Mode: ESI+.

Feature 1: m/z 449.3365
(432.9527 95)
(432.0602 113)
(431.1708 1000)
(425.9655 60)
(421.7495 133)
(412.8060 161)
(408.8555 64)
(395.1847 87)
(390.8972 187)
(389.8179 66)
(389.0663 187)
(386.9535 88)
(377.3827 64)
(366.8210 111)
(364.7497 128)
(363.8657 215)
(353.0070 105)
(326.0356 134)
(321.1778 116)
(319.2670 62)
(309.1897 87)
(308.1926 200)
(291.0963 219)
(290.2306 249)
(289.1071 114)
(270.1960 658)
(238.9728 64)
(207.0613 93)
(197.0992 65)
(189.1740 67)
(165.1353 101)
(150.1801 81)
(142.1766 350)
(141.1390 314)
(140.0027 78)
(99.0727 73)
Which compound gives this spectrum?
Ion formula probably C26H45N2O4+. A better scan would help confirm this. Some main peaks are unassigned, so the spectrum may be mixed. Retention time: 14.1 min.

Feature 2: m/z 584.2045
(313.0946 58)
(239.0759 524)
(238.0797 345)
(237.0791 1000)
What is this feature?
Ranked ion formulas (unconfirmed): C29H34N3O8S+ (score 0.14, explains 78%). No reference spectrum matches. Retention time: 14.2 min.

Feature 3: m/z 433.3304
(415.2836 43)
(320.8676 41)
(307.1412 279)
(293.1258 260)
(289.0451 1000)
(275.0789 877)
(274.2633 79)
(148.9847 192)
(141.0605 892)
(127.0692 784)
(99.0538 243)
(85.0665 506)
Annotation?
Ion formula probably C27H45O4+. A better scan would help confirm this. Some main peaks are unassigned, so the spectrum may be mixed. Retention time: 14.4 min.

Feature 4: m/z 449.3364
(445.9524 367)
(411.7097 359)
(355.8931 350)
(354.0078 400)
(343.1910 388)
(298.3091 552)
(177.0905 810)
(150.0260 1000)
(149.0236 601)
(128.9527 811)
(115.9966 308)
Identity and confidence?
Ion formula probably C26H45N2O4+. A better scan would help confirm this. Retention time: 14.4 min.

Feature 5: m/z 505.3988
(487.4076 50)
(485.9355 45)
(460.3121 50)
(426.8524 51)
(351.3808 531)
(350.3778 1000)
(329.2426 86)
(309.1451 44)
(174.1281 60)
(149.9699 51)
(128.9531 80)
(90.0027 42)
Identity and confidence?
Ion formula probably C30H53N2O4+. A better scan would help confirm this. Estimated probability 0.70. Retention time: 14.7 min.
Candidates for C30H52N2O4 [M+H]+, with the chance of each: N-epsilon-Lithocholyllysine, CC(CCC(=O)NCCCCC(N)C(=O)O)C1CCC2C3CCC4CC(O)CCC4(C)C3CCC12C (0.10); something else (0.90)
Annotated peaks: 174.1281 C12H16N+; 329.2426 C17H33N2O4+; 350.3778 C24H48N+

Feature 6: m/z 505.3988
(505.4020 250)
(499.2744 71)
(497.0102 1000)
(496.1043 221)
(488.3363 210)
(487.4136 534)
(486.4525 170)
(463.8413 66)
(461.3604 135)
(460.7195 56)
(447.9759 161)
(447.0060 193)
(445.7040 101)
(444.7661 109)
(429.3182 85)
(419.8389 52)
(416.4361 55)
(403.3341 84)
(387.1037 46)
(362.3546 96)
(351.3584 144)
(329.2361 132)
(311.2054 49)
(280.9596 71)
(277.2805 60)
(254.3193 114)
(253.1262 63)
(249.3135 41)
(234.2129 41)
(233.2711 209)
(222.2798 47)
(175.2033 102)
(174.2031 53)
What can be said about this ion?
Ion formula probably C30H53N2O4+. A better scan would help confirm this. Some main peaks are unassigned, so the spectrum may be mixed. Retention time: 14.8 min.

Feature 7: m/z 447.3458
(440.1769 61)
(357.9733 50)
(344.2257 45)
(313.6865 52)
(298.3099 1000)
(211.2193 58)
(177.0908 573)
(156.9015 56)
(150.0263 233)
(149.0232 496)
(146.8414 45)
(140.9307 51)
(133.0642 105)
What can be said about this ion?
Ion formula probably C28H47O4+. A better scan would help confirm this. Retention time: 14.8 min.

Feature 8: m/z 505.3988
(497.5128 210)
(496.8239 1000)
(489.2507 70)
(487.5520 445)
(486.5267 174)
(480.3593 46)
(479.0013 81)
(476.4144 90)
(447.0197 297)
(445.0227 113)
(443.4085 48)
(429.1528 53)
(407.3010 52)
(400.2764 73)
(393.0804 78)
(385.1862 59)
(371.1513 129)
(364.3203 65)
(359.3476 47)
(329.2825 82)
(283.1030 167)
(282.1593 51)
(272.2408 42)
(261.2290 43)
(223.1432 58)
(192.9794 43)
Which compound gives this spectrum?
Ion formula probably C30H53N2O4+. A better scan would help confirm this. Some main peaks are unassigned, so the spectrum may be mixed. Retention time: 15.0 min.

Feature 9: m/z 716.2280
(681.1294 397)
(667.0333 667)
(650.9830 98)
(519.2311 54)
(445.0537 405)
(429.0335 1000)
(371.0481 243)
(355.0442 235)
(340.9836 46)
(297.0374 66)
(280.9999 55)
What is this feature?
Reads as siloxane background ion. A better scan would help confirm this. Estimated probability 0.93. Retention time: 15.0 min.

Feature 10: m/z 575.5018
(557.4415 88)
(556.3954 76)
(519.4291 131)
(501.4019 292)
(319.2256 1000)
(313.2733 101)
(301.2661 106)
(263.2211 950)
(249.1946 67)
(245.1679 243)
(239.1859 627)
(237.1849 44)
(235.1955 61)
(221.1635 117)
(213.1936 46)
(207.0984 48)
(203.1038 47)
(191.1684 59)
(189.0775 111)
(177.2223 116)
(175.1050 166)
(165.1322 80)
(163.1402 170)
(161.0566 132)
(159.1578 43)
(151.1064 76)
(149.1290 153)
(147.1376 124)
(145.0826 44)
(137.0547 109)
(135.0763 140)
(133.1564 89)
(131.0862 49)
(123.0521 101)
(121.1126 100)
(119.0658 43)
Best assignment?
Ion formula probably C37H67O4+. Retention time: 15.1 min.

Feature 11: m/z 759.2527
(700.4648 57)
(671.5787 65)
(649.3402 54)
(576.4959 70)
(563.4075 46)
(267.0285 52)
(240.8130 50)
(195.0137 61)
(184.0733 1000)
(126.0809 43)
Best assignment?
Ranked ion formulas (unconfirmed): C30H47O22+ (score 0.10, explains 47%). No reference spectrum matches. Retention time: 15.1 min.

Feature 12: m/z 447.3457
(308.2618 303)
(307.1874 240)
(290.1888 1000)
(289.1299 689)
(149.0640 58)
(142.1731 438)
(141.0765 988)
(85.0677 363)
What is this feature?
Ion formula probably C28H47O4+. A better scan would help confirm this. Some main peaks are unassigned, so the spectrum may be mixed. Retention time: 15.2 min.

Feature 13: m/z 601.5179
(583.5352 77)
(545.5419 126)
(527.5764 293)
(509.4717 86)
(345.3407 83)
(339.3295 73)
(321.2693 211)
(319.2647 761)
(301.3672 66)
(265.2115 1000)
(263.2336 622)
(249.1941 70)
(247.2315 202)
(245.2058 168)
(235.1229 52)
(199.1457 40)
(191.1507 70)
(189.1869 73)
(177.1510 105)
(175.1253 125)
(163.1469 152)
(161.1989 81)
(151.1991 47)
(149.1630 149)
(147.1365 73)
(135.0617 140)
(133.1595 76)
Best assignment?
Ion formula probably C39H69O4+. A better scan would help confirm this. Some main peaks are unassigned, so the spectrum may be mixed. Retention time: 15.3 min.

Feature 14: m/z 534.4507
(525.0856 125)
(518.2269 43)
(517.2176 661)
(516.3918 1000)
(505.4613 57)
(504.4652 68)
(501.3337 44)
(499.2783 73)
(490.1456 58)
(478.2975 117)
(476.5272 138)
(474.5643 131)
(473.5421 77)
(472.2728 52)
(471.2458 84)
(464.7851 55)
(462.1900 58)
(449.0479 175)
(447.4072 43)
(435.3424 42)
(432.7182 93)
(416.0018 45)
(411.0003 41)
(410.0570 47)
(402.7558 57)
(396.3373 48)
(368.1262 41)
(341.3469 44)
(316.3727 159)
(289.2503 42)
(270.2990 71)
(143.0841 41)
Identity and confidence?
Ion formula probably C33H60NO4+. A better scan would help confirm this. Some main peaks are unassigned, so the spectrum may be mixed. Retention time: 15.3 min.

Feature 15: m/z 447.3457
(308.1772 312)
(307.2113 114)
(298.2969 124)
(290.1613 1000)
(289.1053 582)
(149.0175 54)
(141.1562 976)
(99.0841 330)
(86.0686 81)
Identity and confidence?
Ion formula probably C28H47O4+. A better scan would help confirm this. Some main peaks are unassigned, so the spectrum may be mixed. Retention time: 15.3 min.

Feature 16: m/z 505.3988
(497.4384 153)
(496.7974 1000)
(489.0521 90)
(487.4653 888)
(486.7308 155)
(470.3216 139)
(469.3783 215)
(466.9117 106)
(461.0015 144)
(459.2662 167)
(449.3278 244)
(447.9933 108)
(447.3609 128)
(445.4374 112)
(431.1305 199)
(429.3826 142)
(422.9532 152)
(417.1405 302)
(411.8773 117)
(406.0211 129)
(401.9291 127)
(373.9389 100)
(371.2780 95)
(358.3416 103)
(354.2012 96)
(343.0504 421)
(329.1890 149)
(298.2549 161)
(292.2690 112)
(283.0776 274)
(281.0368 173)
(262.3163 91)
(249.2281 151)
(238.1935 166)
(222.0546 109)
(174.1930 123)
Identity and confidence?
Reads as siloxane background ion. A better scan would help confirm this. Estimated probability 0.93. Retention time: 15.3 min.

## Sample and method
Source: Homo sapiens
Study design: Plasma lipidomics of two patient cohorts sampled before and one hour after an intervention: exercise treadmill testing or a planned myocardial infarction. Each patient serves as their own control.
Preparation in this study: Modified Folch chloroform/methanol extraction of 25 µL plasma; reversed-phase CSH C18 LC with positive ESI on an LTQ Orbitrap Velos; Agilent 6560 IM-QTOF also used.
Material: plasma
Method: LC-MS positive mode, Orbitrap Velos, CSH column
Extract: modified Folch chloroform/methanol
Data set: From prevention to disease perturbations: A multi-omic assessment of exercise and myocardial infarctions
